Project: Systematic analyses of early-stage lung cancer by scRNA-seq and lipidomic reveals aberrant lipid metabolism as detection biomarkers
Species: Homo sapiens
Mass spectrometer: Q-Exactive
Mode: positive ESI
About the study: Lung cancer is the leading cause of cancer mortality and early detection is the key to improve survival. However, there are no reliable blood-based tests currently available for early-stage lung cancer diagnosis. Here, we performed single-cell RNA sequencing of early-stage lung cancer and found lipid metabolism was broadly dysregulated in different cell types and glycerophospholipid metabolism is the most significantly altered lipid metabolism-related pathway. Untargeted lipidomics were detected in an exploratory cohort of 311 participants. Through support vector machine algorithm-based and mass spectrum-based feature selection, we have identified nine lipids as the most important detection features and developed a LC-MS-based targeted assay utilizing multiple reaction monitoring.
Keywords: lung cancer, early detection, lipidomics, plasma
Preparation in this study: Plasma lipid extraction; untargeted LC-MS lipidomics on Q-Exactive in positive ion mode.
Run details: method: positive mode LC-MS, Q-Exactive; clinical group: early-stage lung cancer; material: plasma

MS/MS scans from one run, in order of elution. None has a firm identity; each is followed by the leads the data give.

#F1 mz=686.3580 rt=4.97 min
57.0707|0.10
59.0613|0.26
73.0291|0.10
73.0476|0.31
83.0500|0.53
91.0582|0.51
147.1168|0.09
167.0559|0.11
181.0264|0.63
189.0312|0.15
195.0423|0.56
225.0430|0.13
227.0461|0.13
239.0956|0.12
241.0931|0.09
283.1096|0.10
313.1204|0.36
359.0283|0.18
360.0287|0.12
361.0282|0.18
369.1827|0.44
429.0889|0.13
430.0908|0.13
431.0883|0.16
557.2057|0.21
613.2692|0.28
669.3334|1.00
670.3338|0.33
Best ion formula, uncertain: C34H58NO9P2+. Estimated probability 0.67.
Fragment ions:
- 669.3334 C34H55O9P2+ (NH3 lost)
- 613.2692 C30H47O9P2+ (C4H11N lost)
- 557.2057 C26H39O9P2+
- 429.0889 C18H23O8P2+
- 369.1827 C19H30O5P+
- 313.1204 C15H22O5P+
- 283.1096 C14H20O4P+
- 239.0956 C15H13NO2+•
- 225.0430 C13H7NO3+•
- 195.0423 C6H12O5P+
- 189.0312 C7H10O4P+
- 181.0264 C5H10O5P+
- 167.0559 C5H11O6+
- 147.1168 C11H15+
- 83.0500 C5H7O+
- 73.0291 C3H5O2+
- 57.0707 C4H9+

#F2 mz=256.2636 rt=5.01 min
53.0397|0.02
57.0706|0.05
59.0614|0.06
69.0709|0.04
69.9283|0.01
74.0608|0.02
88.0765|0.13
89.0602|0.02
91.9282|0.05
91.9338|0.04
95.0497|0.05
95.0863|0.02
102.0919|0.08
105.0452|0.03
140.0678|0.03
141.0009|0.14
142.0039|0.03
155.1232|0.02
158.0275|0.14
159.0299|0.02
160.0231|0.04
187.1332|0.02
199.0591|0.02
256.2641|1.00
Likely formula C16H33NO ([M+H]+, ion C16H34NO+).

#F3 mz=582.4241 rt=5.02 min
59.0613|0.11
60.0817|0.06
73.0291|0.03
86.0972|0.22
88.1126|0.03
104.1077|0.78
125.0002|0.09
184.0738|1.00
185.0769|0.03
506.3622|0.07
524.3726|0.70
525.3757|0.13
Low-mass fragments fit 104.1077 C5H14NO+, 86.0972 C5H12N+, 60.0817 C3H10N+, 59.0613 C2H7N2+. Formula: undetermined. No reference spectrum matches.

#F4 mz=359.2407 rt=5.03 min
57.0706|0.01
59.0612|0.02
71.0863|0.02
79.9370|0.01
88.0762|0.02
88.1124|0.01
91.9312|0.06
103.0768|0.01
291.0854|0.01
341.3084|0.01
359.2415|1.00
Composition C17H36NaO6+; not identified further. This ion alone may not settle the call.

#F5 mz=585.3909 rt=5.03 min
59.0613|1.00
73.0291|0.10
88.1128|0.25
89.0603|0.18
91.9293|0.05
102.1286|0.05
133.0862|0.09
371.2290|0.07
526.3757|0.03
Low-mass fragments fit 102.1286 C6H16N+, 89.0603 C4H9O2+, 88.1128 C5H14N+, 73.0291 C3H5O2+, 59.0613 C2H7N2+. Formula: undetermined. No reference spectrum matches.

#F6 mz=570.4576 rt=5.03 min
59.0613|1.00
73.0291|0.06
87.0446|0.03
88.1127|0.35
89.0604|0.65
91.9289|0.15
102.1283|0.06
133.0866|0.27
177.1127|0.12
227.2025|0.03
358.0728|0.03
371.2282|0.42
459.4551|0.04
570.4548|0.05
Best ion formula, uncertain: C29H64NO9+. This spectrum alone may not be enough to confirm it. Estimated probability 0.55.
Fragment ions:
- 570.4548 C29H64NO9+ (precursor)
- 371.2282 C16H35O9+
- 177.1127 C8H17O4+
- 133.0866 C6H13O3+
- 89.0604 C4H9O2+
- 73.0291 C3H5O2+

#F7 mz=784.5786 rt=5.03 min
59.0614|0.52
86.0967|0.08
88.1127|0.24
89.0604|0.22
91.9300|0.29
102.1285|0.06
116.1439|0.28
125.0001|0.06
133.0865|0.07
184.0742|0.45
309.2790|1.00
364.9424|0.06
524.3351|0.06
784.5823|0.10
Low-mass fragments fit 116.1439 C7H18N+, 102.1285 C6H16N+, 89.0604 C4H9O2+, 88.1127 C5H14N+, 86.0967 C5H12N+, 59.0614 C2H7N2+. Formula: undetermined. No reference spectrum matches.

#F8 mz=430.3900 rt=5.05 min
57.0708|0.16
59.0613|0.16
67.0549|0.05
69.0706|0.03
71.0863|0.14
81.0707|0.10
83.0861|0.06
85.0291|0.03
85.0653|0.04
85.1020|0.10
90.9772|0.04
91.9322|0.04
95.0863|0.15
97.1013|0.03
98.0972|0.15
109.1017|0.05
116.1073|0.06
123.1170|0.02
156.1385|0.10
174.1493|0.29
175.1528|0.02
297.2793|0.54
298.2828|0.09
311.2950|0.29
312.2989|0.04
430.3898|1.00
Likely formula C25H51NO4 ([M+H]+, ion C25H52NO4+). Likely class: Fatty Acyls. Estimated probability 0.78.
Fragment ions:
- 430.3898 C25H52NO4+ (precursor)
- 311.2950 C20H39O2+
- 297.2793 C19H37O2+
- 174.1493 C9H20NO2+
- 156.1385 C9H18NO+
- 116.1073 C6H14NO+
- 109.1017 C8H13+
- 98.0972 C6H12N+
- 97.1013 C7H13+
- 95.0863 C7H11+
- 85.1020 C6H13+
- 85.0653 C5H9O+
- 85.0291 C4H5O2+
- 83.0861 C6H11+
- 81.0707 C6H9+
- 71.0863 C5H11+
- 69.0706 C5H9+
- 67.0549 C5H7+
- 57.0708 C4H9+

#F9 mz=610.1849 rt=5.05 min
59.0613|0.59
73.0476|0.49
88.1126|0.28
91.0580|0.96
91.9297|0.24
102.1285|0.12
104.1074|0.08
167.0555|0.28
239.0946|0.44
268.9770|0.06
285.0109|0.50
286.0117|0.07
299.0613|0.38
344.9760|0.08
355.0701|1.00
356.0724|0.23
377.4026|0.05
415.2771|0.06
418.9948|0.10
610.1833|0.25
Reads as siloxane background ion. Estimated probability 0.95.

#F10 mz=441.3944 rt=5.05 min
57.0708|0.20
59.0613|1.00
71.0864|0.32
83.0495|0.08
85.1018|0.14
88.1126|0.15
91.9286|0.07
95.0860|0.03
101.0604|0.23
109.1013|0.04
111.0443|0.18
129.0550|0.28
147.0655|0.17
Likely formula C27H52O4 ([M+H]+, ion C27H53O4+). Estimated probability 0.90.
Fragment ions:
- 147.0655 C6H11O4+
- 129.0550 C6H9O3+
- 111.0443 C6H7O2+
- 101.0604 C5H9O2+
- 85.1018 C6H13+
- 83.0495 C5H7O+
- 71.0864 C5H11+
- 57.0708 C4H9+
Structure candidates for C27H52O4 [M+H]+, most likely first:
- CCCCCCCCCCCCCOC(=O)CCCCC(=O)OCCCCCCCC (in silico), p=0.14
- something else, p=0.86

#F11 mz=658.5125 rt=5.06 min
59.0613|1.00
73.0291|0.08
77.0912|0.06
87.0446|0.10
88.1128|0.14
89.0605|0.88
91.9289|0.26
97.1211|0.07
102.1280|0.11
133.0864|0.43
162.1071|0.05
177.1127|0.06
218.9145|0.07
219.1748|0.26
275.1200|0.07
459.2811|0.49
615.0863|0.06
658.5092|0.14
Best ion formula, uncertain: C33H72NO11+. Estimated probability 0.72.
Fragment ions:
- 658.5092 C33H72NO11+ (precursor)
- 459.2811 C20H43O11+
- 219.1748 C15H23O+
- 177.1127 C8H17O4+
- 133.0864 C6H13O3+
- 89.0605 C4H9O2+
- 87.0446 C4H7O2+
- 73.0291 C3H5O2+
Structure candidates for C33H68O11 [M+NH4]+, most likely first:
- C13-Alcohol-10-ethoxylate, CCCCCCCCCCCCCOCCOCCOCCOCCOCCOCCOCCOCCOCCOCCO, p=0.22
- CCCCCCCCCCCC(C)OCCOCCOCCOCCOCCOCCOCCOCCOCCOCCO, p=0.16
- something else, p=0.62

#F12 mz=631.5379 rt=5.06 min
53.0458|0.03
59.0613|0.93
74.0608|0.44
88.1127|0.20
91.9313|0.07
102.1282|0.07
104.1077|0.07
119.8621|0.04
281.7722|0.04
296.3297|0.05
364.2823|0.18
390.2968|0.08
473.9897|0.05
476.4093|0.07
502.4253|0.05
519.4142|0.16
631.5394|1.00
Low-mass fragments fit 104.1077 C5H14NO+, 102.1282 C6H16N+, 88.1127 C5H14N+, 74.0608 C3H8NO+, 59.0613 C2H7N2+. Formula: undetermined. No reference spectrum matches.

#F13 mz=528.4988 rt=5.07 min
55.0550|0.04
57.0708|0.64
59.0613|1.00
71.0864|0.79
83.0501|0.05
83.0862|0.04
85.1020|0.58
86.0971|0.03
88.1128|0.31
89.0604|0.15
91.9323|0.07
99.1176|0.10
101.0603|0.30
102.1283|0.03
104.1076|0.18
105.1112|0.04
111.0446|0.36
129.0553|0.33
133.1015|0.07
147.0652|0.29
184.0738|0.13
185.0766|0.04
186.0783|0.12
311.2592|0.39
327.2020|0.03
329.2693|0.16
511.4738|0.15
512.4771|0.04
Composition C32H66NO4+; not identified further. Likely class: Fatty Acyls. Estimated probability 0.95.
Fragment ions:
- 511.4738 C32H63O4+ (NH3 lost)
- 329.2693 C19H37O4+
- 147.0652 C6H11O4+
- 133.1015 C10H13+
- 129.0553 C6H9O3+
- 111.0446 C6H7O2+
- 101.0603 C5H9O2+
- 99.1176 C7H15+
- 85.1020 C6H13+
- 83.0501 C5H7O+
- 71.0864 C5H11+
- 57.0708 C4H9+

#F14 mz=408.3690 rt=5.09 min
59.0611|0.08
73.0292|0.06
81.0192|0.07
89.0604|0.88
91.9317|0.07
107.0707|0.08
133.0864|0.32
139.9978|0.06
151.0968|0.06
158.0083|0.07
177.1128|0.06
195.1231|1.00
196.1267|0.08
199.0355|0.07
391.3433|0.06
Tentatively 2-[2-[2-(2-tetradecoxyethoxy)ethoxy]ethoxy]ethanol, CCCCCCCCCCCCCCOCCOCCOCCOCCO or a related isomer (C22H46O5, [M+NH4]+). Estimated probability 0.61.
Fragment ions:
- 391.3433 C22H47O5+ (NH3 lost)
- 195.1231 C8H19O5+
- 151.0968 C6H15O4+
- 107.0707 C4H11O3+
- 81.0192 CH5O4+
- 73.0292 C3H5O2+
Structure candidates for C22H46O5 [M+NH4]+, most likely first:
- 2-[2-[2-(2-tetradecoxyethoxy)ethoxy]ethoxy]ethanol, CCCCCCCCCCCCCCOCCOCCOCCOCCO, p=0.61
- something else, p=0.39

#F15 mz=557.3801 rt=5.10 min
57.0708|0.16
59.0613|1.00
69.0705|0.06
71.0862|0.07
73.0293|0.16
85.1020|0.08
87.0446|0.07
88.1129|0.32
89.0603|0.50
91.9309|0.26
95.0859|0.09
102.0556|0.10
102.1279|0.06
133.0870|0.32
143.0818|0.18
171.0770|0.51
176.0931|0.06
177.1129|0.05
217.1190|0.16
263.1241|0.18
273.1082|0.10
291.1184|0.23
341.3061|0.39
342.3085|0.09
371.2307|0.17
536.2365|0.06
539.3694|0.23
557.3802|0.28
Best ion formula, uncertain: C29H53N2O8+. Estimated probability 0.59.
Fragment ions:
- 557.3802 C29H53N2O8+ (precursor)
- 539.3694 C29H51N2O7+ (H2O lost)
- 371.2307 C19H33NO6+•
- 341.3061 C21H41O3+
- 273.1082 C11H17N2O6+
- 263.1241 C10H19N2O6+
- 217.1190 C9H17N2O4+
- 176.0931 C7H14NO4+
- 171.0770 C7H11N2O3+
- 143.0818 C6H11N2O2+
- 102.1279 C6H16N+
- 102.0556 C4H8NO2+
- 95.0859 C7H11+
- 88.1129 C5H14N+
- 87.0446 C4H7O2+
- 85.1020 C6H13+
- 73.0293 C3H5O2+
- 71.0862 C5H11+
- 69.0705 C5H9+
- 59.0613 C2H7N2+
- 57.0708 C4H9+

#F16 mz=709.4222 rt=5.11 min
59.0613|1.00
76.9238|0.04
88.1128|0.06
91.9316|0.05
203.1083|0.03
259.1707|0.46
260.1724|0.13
Low-mass fragments fit 88.1128 C5H14N+, 59.0613 C2H7N2+. Formula: undetermined. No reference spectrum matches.

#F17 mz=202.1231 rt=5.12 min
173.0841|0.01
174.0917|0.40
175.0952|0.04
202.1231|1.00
Tentatively 6-ethoxy-2,4-dimethylquinoline, CCOc1ccc2nc(C)cc(C)c2c1 (C13H15NO, [M+H]+). Likely class: Quinolines and derivatives. Estimated probability 0.67.
Fragment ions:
- 202.1231 C13H16NO+ (precursor)
- 174.0917 C11H12NO+ (C2H4 lost)
Structure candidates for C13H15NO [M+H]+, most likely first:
- 6-ethoxy-2,4-dimethylquinoline, CCOc1ccc2nc(C)cc(C)c2c1, p=0.67
- something else, p=0.33

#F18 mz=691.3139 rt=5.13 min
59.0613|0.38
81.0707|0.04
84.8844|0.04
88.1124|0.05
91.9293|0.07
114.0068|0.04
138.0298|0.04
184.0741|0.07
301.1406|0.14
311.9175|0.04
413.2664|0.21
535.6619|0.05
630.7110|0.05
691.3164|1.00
Best ion formula, uncertain: C34H54NaO9P2+. This ion alone may not settle the call.

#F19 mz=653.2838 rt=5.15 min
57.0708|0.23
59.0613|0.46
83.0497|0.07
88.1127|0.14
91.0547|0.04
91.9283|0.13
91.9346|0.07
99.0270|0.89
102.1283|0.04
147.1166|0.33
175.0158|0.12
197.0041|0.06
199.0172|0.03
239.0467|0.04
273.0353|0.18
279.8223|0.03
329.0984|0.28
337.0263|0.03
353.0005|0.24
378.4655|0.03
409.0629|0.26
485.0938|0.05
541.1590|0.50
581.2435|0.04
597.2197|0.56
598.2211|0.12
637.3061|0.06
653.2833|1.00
Low-mass fragments fit 88.1127 C5H14N+, 59.0613 C2H7N2+, 57.0708 C4H9+. Formula: undetermined. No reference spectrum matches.
